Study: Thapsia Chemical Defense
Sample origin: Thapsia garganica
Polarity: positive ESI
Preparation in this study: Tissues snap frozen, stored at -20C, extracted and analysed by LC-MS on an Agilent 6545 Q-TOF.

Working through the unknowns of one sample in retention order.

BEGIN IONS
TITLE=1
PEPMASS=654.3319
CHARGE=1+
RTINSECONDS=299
55.0531 7 C4H7+
57.0684 19
126.0986 4
181.0245 7 C5H10O5P+
211.0912 9
283.1053 4
295.1134 3
337.0230 59
392.8763 3
393.0860 70 C15H23O8P2+
393.1581 3
469.1198 9
507.2800 8
525.1796 83 C25H35O8P2+
525.2706 3
581.2430 100 C29H43O8P2+ (loss of C4H11N)
581.3613 3
581.6509 3
581.8856 5
581.9612 4
582.2375 8 C28H42NO8P2+ (loss of C5H12)
583.6749 3
END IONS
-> Tentatively CC(C)(C)c1ccc(OP2(=O)OCC3(CO2)COP(=O)(Oc2ccc(C(C)(C)C)cc2C(C)(C)C)OC3)c(C(C)(C)C)c1 (C33H50O8P2, [M+NH4]+).
Possible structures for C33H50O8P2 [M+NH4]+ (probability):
0.69 CC(C)(C)c1ccc(OP2(=O)OCC3(CO2)COP(=O)(Oc2ccc(C(C)(C)C)cc2C(C)(C)C)OC3)c(C(C)(C)C)c1
0.31 something else

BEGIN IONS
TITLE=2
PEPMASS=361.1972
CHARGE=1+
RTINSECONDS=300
79.0521 2
105.0315 2 C5H6NaO+
133.0617 13 C7H10NaO+
134.0670 1
151.0710 2
153.0501 3
160.0842 1
177.0889 3 C9H14NaO2+
203.1700 3
217.1240 2
217.1592 3 C15H21O+
235.1287 3 C12H20NaO3+
255.0786 1
257.1522 3
273.1466 25
273.2246 1
287.1629 1
327.1969 1
344.1989 3
359.0856 1
359.2774 1
361.1965 100 C19H30NaO5+ precursor
END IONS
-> Composition C19H30NaO5+; not identified further. A better scan would help confirm this.

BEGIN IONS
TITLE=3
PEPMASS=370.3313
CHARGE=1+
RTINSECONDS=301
43.0543 4
71.0853 2
86.0966 54 C5H12N+
132.1021 100 C6H14NO2+
132.1598 3
133.1065 5
137.1307 6
239.2341 2
324.3247 7 C21H42NO+ (loss of CH2O2)
352.3182 4
353.2626 3
355.0665 3
370.3317 25 C22H44NO3+ precursor
END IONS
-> Tentatively Leu-C16:0, CCCCCCCCCCCCCCCC(=O)NC(CC(C)C)C(=O)O or a related isomer (C22H43NO3, [M+H]+). Likely class: Carboxylic acids and derivatives.
Possible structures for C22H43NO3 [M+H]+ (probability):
0.40 Leu-C16:0, CCCCCCCCCCCCCCCC(=O)NC(CC(C)C)C(=O)O
0.15 N-Palmitoyl isoleucine, CCCCCCCCCCCCCCCC(=O)NC(C(=O)O)C(C)CC
0.45 something else

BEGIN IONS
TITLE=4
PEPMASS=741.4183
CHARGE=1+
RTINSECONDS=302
109.0991 3
121.1012 3
149.0975 3
223.2060 4 C15H27O+
251.1976 5 C14H28NaO2+
297.1814 31 C18H26NaO2+
341.1720 75
357.2665 9
375.2158 6
379.2441 10
385.1604 10
397.1972 6
397.2530 3
399.1783 2
572.2547 2
601.3265 3
665.3655 3
697.4283 100 C39H62NaO9+ (loss of CO2)
698.0789 2
698.4263 7
698.4761 2
741.4155 4 C40H62NaO11+ precursor
END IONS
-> Tentative composition C40H62NaO11+. A better scan would help confirm this.

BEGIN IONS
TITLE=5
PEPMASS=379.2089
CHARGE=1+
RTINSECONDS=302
80.0219 3
94.0398 3
111.0406 3 C4H8NaO2+
147.0772 4 C8H12NaO+
163.1488 2 C12H19+
188.1151 3
214.1326 10 C13H19NaO+•
215.1390 9 C13H20NaO+
228.1473 42 C14H21NaO+•
229.1535 11
231.1339 7 C13H20NaO2+
273.1446 22 C15H22NaO3+
274.1545 5
275.1621 10
291.1571 6
302.1834 12 C17H27NaO3+•
316.2009 6 C18H29NaO3+•
317.2015 3
345.2028 5
348.1781 3
361.1987 2 C19H30NaO5+ (loss of H2O)
379.2093 100 C19H32NaO6+ precursor
END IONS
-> Ion C19H32NaO6+, likely [M+Na]+ of C19H32O6; structure open.

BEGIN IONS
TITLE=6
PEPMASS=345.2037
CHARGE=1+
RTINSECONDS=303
43.0172 9 C2H3O+
95.0835 3
107.0851 9 C8H11+
131.0854 7 C10H11+
136.0821 4
159.1162 21 C12H15+
159.1427 2
177.0216 13
185.1310 6 C14H17+
208.0919 4
229.1537 2
256.0541 2
257.1507 100 C15H22NaO2+ (loss of C4H8O2)
257.2129 10
257.2512 2
257.7990 2
258.1541 9
258.3100 4
258.7443 3
271.1303 9 C15H20NaO3+ (loss of C4H10O)
285.2686 6
345.2037 7 C19H30NaO4+ precursor
END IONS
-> Ion C19H30NaO4+, likely [M+Na]+ of C19H30O4; structure open.

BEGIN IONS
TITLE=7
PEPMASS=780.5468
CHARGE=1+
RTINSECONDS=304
190.1104 4
410.3273 10 C24H44NO4+
428.3375 100 C24H46NO5+
428.4410 3
444.3333 7 C24H46NO6+
444.3595 6
462.3424 21 C24H48NO7+
489.0563 4
566.4778 43 C34H64NO5+
567.4733 3
584.4861 9 C34H66NO6+
590.3915 30 C30H56NO10+
600.4858 6 C34H66NO7+
618.4961 8 C34H68NO8+
624.3962 8 C30H58NO12+
727.1428 16
728.1431 5
728.5322 15
729.5289 3
746.5400 8
762.5283 6 C40H76NO12+ (loss of H2O)
780.5444 18 C40H78NO13+ precursor
END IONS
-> Tentatively the lipid Hex2Cer 28:0;O2 (C40H77NO13, [M+H]+).

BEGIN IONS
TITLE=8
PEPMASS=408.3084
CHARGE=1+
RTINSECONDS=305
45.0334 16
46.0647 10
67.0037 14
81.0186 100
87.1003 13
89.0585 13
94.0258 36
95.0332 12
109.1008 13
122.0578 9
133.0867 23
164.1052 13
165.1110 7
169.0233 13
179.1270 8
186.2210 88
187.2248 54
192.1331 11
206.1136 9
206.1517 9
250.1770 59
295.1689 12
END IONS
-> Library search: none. No formula scored well. By mass alone: 169.0233 C6H5N2O4+, 109.1008 C8H13+, 89.0585 C4H9O2+, 46.0647 C2H8N+, 45.0334 C2H5O+.

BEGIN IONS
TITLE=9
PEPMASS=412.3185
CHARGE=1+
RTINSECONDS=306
60.0438 45 C2H6NO+
60.0580 6
70.0662 71
70.1035 7
93.0688 39 C7H9+
95.0837 46
95.1034 6
95.1333 3
105.0678 60
105.1088 2
109.0998 63 C8H13+
115.9587 70
116.0100 4 C5H3NNaO+
155.0919 56
155.1330 5
412.3206 100 C25H43NNaO2+ precursor
END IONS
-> Composition C25H43NNaO2+; not identified further. This ion alone may not settle the call.

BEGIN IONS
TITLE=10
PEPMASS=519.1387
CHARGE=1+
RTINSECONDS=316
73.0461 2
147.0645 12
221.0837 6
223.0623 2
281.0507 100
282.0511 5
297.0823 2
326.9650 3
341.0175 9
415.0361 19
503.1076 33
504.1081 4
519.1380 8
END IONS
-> Likely siloxane background ion.

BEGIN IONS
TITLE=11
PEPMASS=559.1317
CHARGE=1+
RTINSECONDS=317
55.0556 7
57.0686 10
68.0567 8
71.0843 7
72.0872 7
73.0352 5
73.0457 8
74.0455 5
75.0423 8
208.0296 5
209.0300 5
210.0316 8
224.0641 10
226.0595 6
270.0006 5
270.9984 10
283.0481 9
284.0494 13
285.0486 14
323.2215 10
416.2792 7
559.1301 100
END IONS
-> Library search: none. No formula scored well. By mass alone: 71.0843 C5H11+, 57.0686 C4H9+.

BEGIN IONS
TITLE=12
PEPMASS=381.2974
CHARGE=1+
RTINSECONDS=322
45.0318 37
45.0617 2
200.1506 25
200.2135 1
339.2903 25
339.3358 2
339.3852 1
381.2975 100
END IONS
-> Composition C21H42NaO4+; not identified further. This ion alone may not settle the call.

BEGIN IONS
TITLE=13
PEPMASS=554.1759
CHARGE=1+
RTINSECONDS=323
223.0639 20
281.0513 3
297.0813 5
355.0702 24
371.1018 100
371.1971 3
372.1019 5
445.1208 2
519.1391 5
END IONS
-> Likely siloxane background ion.

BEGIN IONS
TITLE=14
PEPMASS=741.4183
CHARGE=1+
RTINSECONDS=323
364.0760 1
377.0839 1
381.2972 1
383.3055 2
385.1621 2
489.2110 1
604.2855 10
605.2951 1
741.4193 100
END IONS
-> Tentative composition C40H62NaO11+.

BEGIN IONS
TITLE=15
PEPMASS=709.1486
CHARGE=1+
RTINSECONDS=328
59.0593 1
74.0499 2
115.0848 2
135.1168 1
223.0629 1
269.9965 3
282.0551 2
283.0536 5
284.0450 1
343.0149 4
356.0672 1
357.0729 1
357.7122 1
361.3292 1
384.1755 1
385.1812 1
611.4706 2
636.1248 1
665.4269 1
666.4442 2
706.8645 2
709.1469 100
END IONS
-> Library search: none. No formula scored well. By mass alone: 135.1168 C10H15+, 59.0593 C2H7N2+.

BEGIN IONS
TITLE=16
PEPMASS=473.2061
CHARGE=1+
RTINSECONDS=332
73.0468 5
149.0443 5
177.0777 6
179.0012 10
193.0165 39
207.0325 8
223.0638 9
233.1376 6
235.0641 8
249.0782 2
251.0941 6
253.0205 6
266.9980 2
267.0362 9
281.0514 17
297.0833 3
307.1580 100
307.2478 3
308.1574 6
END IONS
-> Tentatively the lipid LPA 18:2 (C21H39O7P, [M+K]+). This ion alone may not settle the call.

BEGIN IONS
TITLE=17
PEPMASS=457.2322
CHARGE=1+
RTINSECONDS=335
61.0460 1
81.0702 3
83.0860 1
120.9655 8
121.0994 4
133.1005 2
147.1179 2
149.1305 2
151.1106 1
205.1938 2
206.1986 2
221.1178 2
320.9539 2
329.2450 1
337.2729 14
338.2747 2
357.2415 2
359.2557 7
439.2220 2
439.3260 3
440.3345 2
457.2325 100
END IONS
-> Tentative composition C21H39NaO7P+.

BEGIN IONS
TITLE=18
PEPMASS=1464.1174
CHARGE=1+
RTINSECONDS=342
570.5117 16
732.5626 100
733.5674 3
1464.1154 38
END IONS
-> Tentative composition C80H155N2O20+. This ion alone may not settle the call. Some main peaks are unassigned, so the spectrum may be mixed.

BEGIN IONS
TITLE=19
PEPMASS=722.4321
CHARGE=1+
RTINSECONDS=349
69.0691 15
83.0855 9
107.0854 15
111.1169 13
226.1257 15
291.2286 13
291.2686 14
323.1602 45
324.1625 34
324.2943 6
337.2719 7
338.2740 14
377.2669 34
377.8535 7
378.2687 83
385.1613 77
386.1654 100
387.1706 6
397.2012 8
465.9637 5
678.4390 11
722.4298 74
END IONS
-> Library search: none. No formula scored well. Precursor loses CO2 to 678.4390. By mass alone: 111.1169 C8H15+, 107.0854 C8H11+, 83.0855 C6H11+, 69.0691 C5H9+.

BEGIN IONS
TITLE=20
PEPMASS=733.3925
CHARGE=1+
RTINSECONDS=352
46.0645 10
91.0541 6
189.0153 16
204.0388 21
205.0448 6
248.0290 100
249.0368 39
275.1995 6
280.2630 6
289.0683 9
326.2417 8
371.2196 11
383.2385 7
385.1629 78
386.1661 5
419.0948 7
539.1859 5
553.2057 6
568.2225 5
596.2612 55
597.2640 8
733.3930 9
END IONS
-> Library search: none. No formula scored well. By mass alone: 91.0541 C7H7+, 46.0645 C2H8N+.

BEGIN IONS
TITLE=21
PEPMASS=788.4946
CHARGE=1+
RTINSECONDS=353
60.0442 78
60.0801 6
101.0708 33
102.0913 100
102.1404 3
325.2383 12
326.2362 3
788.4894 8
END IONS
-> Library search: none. No formula scored well. By mass alone: 101.0708 C4H9N2O+, 60.0801 C3H10N+, 60.0442 C2H6NO+.

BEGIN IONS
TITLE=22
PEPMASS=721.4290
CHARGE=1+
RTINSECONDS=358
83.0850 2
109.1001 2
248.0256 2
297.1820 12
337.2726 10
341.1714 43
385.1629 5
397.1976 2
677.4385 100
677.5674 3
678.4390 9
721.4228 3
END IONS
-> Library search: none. Candidate ion formulas, none certain: C43H61O9+ (80% of fragment height). Precursor loses CO2 to 677.4385.
